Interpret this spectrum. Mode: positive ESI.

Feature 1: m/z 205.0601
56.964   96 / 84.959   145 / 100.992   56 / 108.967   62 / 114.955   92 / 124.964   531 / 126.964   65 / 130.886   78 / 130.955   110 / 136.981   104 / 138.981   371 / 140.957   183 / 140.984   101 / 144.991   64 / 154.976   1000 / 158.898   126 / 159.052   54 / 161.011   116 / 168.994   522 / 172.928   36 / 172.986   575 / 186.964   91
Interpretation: Likely metal adduct ion. Estimated probability 0.68. It comes off at 10.0 min.

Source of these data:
Organism: Mus musculus
Acquired on: 6545 Q-TOF LC/MS
Latitude and longitude as deposited: 40.00 N, 83.02 W
Material: bronchoalveolar lavage fluid
Health: ARDS model
Treatment: LPS-induced ARDS, no EV
Extract: chloroform-methanol-water (1:3:1)
Title: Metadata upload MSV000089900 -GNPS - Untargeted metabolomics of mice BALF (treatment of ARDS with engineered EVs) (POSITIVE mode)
